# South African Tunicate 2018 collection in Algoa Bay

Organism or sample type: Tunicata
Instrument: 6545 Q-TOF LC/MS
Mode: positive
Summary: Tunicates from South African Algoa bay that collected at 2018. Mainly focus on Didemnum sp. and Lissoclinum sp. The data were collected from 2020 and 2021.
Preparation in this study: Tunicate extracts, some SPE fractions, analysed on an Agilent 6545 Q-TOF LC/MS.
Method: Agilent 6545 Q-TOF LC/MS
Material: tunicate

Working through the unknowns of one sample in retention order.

{"title": 1, "precursor_charge": "1+", "selected_ion_mz": 327.2312, "rt_s": 164, "peakList": [[186.1010, 31], [175.0356, 31], [146.1030, 44], [141.0692, 30, "C11H9+"], [129.0701, 40, "C10H9+"], [117.0693, 64, "C9H9+"], [107.0838, 56], [105.0682, 32], [95.0847, 30, "C7H11+"], [93.0687, 41, "C7H9+"], [91.0540, 82, "C7H7+"], [81.0688, 52, "C6H9+"], [79.0532, 48, "C6H7+"], [55.0547, 100, "C4H7+"]]}
ID: Ion formula probably C22H31O2+. Confidence 0.79.

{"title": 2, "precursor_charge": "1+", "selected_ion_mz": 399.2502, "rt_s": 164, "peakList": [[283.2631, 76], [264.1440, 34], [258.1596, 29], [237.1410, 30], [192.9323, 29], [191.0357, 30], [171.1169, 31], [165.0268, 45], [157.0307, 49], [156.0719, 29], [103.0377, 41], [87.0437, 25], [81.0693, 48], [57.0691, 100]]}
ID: Small ions: 171.1169 C13H15+, 103.0377 C4H7O3+, 87.0437 C4H7O2+, 81.0693 C6H9+, 57.0691 C4H9+.

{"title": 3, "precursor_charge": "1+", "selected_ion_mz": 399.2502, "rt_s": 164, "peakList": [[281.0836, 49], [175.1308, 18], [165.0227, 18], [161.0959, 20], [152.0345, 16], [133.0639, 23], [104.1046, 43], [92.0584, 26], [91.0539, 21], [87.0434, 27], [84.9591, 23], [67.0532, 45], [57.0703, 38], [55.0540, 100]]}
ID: Small ions: 91.0539 C7H7+, 87.0434 C4H7O2+, 67.0532 C5H7+, 57.0703 C4H9+, 55.0540 C4H7+. Possible markers: 91.0539 (benzyl or tropylium).

{"title": 4, "precursor_charge": "1+", "selected_ion_mz": 881.4654, "rt_s": 165, "peakList": [[881.4644, 100, "precursor"], [848.9900, 1], [847.5713, 1], [837.4683, 3, "C46H70NaO12+"], [788.4542, 1], [678.3227, 1], [662.3654, 1, "C36H54O11+•"], [501.2427, 1, "C26H38NaO8+"], [468.8260, 2], [456.2545, 1], [447.1575, 1], [400.7087, 2], [393.1567, 1, "C13H29O13+"], [207.0566, 1]]}
ID: C47H70NaO14+; most likely C47H70O14 as [M+Na]+. No structure assigned. A better scan would help confirm this. Confidence 0.81.
Ranked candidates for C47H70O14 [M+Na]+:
- pectenotoxin 2, CC1=CC(C)CC2(C)CCC(O2)C23CCC(C)(CC(O2)C2OC(C)(CC2=O)C(O)C2CCC4(CCCC(O4)C(C)C(=O)OC4CC(C5(O)OCCC(C)C5O)OC4C=C1)O2)O3 (0.07)
- CC1=CC(C)CC2(C)CCC(O2)C23CCC(C)(CC(O2)C2OC(C)(CC2=O)C2OC4(CCCC(O4)C(C)C(=O)OC4CC(C5(O)OCCC(C)C5O)OC4C=C1)CCC2O)O3 (0.03)
- not listed (0.90)

{"title": 5, "precursor_charge": "1+", "selected_ion_mz": 876.5098, "rt_s": 165, "peakList": [[461.2385, 44], [385.1966, 46], [213.1103, 70, "C11H17O4+"], [195.1005, 100, "C11H15O3+"], [161.0934, 74], [157.1018, 51], [151.0732, 48], [145.1013, 68, "C11H13+"], [137.0600, 49, "C8H9O2+"], [121.1011, 79, "C9H13+"], [121.0624, 45], [111.0796, 71, "C7H11O+"], [95.0861, 47, "C7H11+"], [85.0640, 62, "C5H9O+"]]}
ID: Ion formula probably C47H74NO14+. Confidence 0.79.

{"title": 6, "precursor_charge": "1+", "selected_ion_mz": 482.3604, "rt_s": 166, "peakList": [[184.0723, 5, "C5H15NO4P+"], [166.0618, 5, "C5H13NO3P+"], [124.9995, 60, "C2H6O4P+"], [105.1106, 7], [104.1064, 76, "C5H14NO+"], [98.9831, 20, "H4O4P+"], [87.1001, 10], [86.0964, 100, "C5H12N+"], [71.0834, 5], [71.0728, 19], [60.0809, 43, "C3H10N+"], [58.0648, 4, "C3H8N+"], [57.0699, 11, "C4H9+"], [56.0496, 5, "C3H6N+"]]}
ID: C24H53NO6P+; most likely C24H52NO6P as [M+H]+. No structure assigned. Confidence 0.82.

{"title": 7, "precursor_charge": "1+", "selected_ion_mz": 327.2312, "rt_s": 166, "peakList": [[185.1320, 36, "C14H17+"], [159.1158, 27, "C12H15+"], [143.0841, 61, "C11H11+"], [133.0989, 25], [129.0699, 29, "C10H9+"], [128.0613, 42, "C10H8+•"], [117.0691, 39, "C9H9+"], [105.0690, 60, "C8H9+"], [95.0841, 53], [93.0692, 72, "C7H9+"], [91.0540, 100, "C7H7+"], [79.0539, 31, "C6H7+"], [67.0543, 73, "C5H7+"], [55.0542, 87, "C4H7+"]]}
ID: Ion formula probably C22H31O2+. Confidence 0.66.

{"title": 8, "precursor_charge": "1+", "selected_ion_mz": 327.2312, "rt_s": 166, "peakList": [[153.0689, 20, "C12H9+"], [143.0852, 20, "C11H11+"], [129.0697, 31, "C10H9+"], [128.0615, 37, "C10H8+•"], [117.0699, 47, "C9H9+"], [115.0537, 25, "C9H7+"], [105.0696, 58, "C8H9+"], [93.0683, 19], [91.0540, 100, "C7H7+"], [81.0684, 14], [79.0541, 21, "C6H7+"], [77.0384, 92, "C6H5+"], [67.0549, 44, "C5H7+"], [55.0542, 20, "C4H7+"]]}
ID: C22H31O2+; most likely C22H30O2 as [M+H]+. No structure assigned. Confidence 0.83.

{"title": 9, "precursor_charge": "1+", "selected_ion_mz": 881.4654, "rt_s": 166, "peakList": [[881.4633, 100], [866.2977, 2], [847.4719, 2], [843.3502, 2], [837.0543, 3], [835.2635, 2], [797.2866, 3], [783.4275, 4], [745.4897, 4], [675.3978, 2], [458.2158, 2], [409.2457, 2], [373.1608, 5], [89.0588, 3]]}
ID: Ion formula probably C47H70NaO14+. A better scan would help confirm this.

{"title": 10, "precursor_charge": "1+", "selected_ion_mz": 881.4654, "rt_s": 166, "peakList": [[881.4641, 100, "precursor"], [863.4484, 2, "C47H68NaO13+"], [838.4883, 2], [831.2905, 2], [820.2566, 4], [745.3747, 3], [696.7192, 6], [683.3280, 3, "C34H51O14+"], [540.2889, 3], [461.0910, 4], [291.1191, 3, "C14H20NaO5+"], [289.1320, 2], [247.1286, 5, "C13H20NaO3+"], [58.0644, 6]]}
ID: C47H70NaO14+; most likely C47H70O14 as [M+Na]+. No structure assigned. A better scan would help confirm this. Confidence 0.80.

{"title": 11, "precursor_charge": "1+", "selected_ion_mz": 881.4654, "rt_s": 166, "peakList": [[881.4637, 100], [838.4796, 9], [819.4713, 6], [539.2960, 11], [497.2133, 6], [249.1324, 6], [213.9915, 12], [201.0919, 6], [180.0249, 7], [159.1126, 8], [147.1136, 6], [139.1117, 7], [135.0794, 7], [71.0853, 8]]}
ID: Small ions: 139.1117 C9H15O+, 71.0853 C5H11+.

{"title": 12, "precursor_charge": "1+", "selected_ion_mz": 399.2502, "rt_s": 167, "peakList": [[256.1084, 40], [252.0776, 46], [171.0654, 80, "C8H11O4+"], [153.0692, 75, "C12H9+"], [122.0725, 50, "C8H10O+•"], [119.0850, 49, "C9H11+"], [105.0681, 56], [94.0641, 45], [93.0546, 59, "C3H9O3+"], [91.0538, 100, "C7H7+"], [89.0227, 39, "C3H5O3+"], [82.9982, 80], [81.0695, 49, "C6H9+"], [79.0536, 55, "C6H7+"]]}
ID: Ion formula probably C23H36NaO4+. Confidence 0.54.

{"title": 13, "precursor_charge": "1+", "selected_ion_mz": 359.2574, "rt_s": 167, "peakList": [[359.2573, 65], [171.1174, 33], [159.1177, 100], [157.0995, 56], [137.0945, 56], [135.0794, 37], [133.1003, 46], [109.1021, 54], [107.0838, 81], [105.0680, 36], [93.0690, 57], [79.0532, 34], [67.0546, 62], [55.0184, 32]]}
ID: Ion formula probably C23H35O3+.

{"title": 14, "precursor_charge": "1+", "selected_ion_mz": 359.2574, "rt_s": 168, "peakList": [[131.0853, 28, "C10H11+"], [129.0701, 20, "C10H9+"], [128.0612, 26, "C10H8+•"], [119.0860, 24, "C9H11+"], [105.0685, 27, "C8H9+"], [95.0498, 29], [91.0541, 100, "C7H7+"], [79.0530, 52, "C6H7+"], [77.0383, 65, "C6H5+"], [71.0479, 24, "C4H7O+"], [67.0543, 51, "C5H7+"], [65.0384, 22, "C5H5+"], [55.0545, 55, "C4H7+"], [55.0179, 21, "C3H3O+"]]}
ID: Ion formula probably C23H35O3+. Confidence 0.81.

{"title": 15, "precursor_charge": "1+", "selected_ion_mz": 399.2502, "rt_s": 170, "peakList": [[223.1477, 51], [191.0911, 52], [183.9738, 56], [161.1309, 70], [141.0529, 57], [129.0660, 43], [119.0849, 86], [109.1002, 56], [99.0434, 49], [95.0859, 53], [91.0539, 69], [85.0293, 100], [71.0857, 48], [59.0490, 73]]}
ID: Ion formula probably C23H36NaO4+.

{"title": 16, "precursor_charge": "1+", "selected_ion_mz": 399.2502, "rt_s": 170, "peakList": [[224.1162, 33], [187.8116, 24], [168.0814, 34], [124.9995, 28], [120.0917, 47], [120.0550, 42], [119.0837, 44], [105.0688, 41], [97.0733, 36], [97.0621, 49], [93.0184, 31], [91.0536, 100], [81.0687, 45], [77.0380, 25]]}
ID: Small ions: 120.0550 C6H6N3+, 105.0688 C8H9+, 91.0536 C7H7+, 81.0687 C6H9+, 77.0380 C6H5+. Possible markers: 91.0536 (benzyl or tropylium).

{"title": 17, "precursor_charge": "1+", "selected_ion_mz": 359.2574, "rt_s": 170, "peakList": [[359.2560, 56, "precursor"], [199.1466, 41, "C15H19+"], [191.1426, 61, "C13H19O+"], [169.1012, 69, "C13H13+"], [145.1010, 100, "C11H13+"], [143.0827, 51], [137.0948, 51, "C9H13O+"], [135.1159, 58, "C10H15+"], [133.1015, 47, "C10H13+"], [119.0851, 77, "C9H11+"], [97.0636, 46, "C6H9O+"], [95.0859, 76, "C7H11+"], [93.0688, 50, "C7H9+"], [79.0544, 89, "C6H7+"]]}
ID: Ion formula probably C23H35O3+. Confidence 0.85.

{"title": 18, "precursor_charge": "1+", "selected_ion_mz": 327.2312, "rt_s": 171, "peakList": [[131.0853, 19, "C10H11+"], [129.0698, 26, "C10H9+"], [128.0609, 19, "C10H8+•"], [117.0685, 16, "C9H9+"], [116.0607, 18, "C9H8+•"], [105.0686, 21, "C8H9+"], [93.0704, 15, "C7H9+"], [92.0577, 13], [91.0545, 100, "C7H7+"], [79.0544, 52, "C6H7+"], [77.0382, 48, "C6H5+"], [67.0546, 48, "C5H7+"], [66.0456, 14], [55.0185, 16, "C3H3O+"]]}
ID: C22H31O2+; most likely C22H30O2 as [M+H]+. No structure assigned. Confidence 0.82.

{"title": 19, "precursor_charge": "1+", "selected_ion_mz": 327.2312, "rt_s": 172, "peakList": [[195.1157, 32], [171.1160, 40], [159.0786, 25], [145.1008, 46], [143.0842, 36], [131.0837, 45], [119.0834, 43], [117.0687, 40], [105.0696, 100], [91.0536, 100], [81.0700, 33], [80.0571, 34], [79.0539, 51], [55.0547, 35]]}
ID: Small ions: 171.1160 C13H15+, 145.1008 C11H13+, 143.0842 C11H11+, 117.0687 C9H9+, 105.0696 C8H9+, 91.0536 C7H7+, 81.0700 C6H9+, 79.0539 C6H7+, 55.0547 C4H7+. Possible markers: 91.0536 (benzyl or tropylium).

{"title": 20, "precursor_charge": "1+", "selected_ion_mz": 327.2312, "rt_s": 172, "peakList": [[165.0678, 12], [143.0831, 12], [129.0699, 15, "C10H9+"], [128.0617, 23, "C10H8+•"], [117.0688, 32, "C9H9+"], [116.0602, 11], [105.0702, 30, "C8H9+"], [94.0731, 11], [93.0681, 12], [91.0542, 100, "C7H7+"], [79.0540, 29, "C6H7+"], [77.0375, 36, "C6H5+"], [67.0543, 33, "C5H7+"], [53.0389, 11, "C4H5+"]]}
ID: C22H31O2+; most likely C22H30O2 as [M+H]+. No structure assigned. Confidence 0.83.

{"title": 21, "precursor_charge": "1+", "selected_ion_mz": 399.2502, "rt_s": 172, "peakList": [[399.2503, 100, "precursor"], [390.2824, 9], [288.9453, 7], [271.2043, 7, "C19H27O+"], [231.1354, 6, "C13H20NaO2+"], [225.1720, 7], [179.1417, 6, "C12H19O+"], [147.0776, 10, "C8H12NaO+"], [125.0965, 6, "C8H13O+"], [119.0856, 23, "C9H11+"], [107.0830, 8], [103.0396, 10], [102.0681, 6], [85.0282, 20, "C4H5O2+"]]}
ID: Ion formula probably C23H36NaO4+. Confidence 0.57.

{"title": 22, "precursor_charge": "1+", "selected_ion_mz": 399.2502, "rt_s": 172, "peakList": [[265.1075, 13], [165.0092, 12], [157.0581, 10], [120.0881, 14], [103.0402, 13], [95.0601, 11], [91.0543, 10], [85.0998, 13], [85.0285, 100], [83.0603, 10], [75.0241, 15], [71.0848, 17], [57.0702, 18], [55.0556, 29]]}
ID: Small ions: 95.0601 C5H7N2+, 91.0543 C7H7+, 85.0285 C4H5O2+, 83.0603 C4H7N2+, 71.0848 C5H11+, 57.0702 C4H9+. Ranked ion formulas (unconfirmed): C19H32N6NaO2+ 0.20.

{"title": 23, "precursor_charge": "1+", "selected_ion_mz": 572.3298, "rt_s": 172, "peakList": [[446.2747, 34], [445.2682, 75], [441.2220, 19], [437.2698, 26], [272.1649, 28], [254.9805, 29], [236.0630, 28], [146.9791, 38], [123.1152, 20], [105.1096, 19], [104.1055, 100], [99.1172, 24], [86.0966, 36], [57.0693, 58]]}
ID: Small ions: 99.1172 C7H15+, 86.0966 C5H12N+, 57.0693 C4H9+. Possible markers: 86.0966 (leucine or isoleucine immonium).

{"title": 24, "precursor_charge": "1+", "selected_ion_mz": 504.3421, "rt_s": 173, "peakList": [[146.9797, 4], [105.1115, 4], [104.1063, 100, "C5H14NO+"], [87.0990, 8], [86.0964, 66, "C5H12N+"], [71.0836, 5], [71.0723, 15], [60.0804, 26, "C3H10N+"], [58.0668, 4], [57.0693, 7, "C4H9+"], [56.0489, 6, "C3H6N+"]]}
ID: Likely the lipid LPC O-16:0 (C24H52NO6P, [M+Na]+). Confidence 0.74.

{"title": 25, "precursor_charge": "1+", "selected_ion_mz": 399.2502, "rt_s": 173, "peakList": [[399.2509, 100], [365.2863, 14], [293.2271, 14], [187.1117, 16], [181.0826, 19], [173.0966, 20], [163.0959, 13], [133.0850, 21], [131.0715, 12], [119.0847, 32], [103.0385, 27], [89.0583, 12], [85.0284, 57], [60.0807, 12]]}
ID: Small ions: 119.0847 C9H11+, 103.0385 C4H7O3+, 85.0284 C4H5O2+, 60.0807 C3H10N+. Possible markers: 85.0284 (the acylcarnitine marker).

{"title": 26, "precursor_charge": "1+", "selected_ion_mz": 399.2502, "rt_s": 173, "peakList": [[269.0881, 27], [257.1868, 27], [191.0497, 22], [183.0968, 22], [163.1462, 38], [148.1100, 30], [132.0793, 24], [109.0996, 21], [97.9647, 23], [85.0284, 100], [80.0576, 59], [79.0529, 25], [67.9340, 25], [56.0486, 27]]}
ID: Small ions: 85.0284 C4H5O2+, 56.0486 C3H6N+.

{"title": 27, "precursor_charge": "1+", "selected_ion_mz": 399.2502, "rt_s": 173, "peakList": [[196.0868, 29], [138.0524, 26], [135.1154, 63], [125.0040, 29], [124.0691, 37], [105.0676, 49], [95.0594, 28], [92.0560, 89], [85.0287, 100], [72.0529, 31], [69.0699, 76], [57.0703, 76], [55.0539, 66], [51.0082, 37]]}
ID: Small ions: 135.1154 C10H15+, 95.0594 C5H7N2+, 85.0287 C4H5O2+, 69.0699 C5H9+, 57.0703 C4H9+, 55.0539 C4H7+.

{"title": 28, "precursor_charge": "1+", "selected_ion_mz": 504.3421, "rt_s": 174, "peakList": [[504.3416, 38, "precursor"], [446.2715, 27], [445.2684, 100, "C21H43NaO6P+"], [105.1095, 7], [104.1068, 83, "C5H14NO+"], [86.0964, 7, "C5H12N+"]]}
ID: A weak lead: LPC O-16:0, C24H52NO6P, [M+Na]+. Confidence 0.63.

{"title": 29, "precursor_charge": "1+", "selected_ion_mz": 504.3421, "rt_s": 174, "peakList": [[341.7870, 4], [119.0822, 4], [105.1103, 5], [104.1067, 100, "C5H14NO+"], [94.0646, 5, "C6H8N+"], [86.0964, 66, "C5H12N+"], [71.0725, 7], [70.0642, 7, "C4H8N+"], [60.0808, 25, "C3H10N+"], [56.0490, 4, "C3H6N+"]]}
ID: Likely the lipid LPC O-16:0 (C24H52NO6P, [M+Na]+). Confidence 0.73.
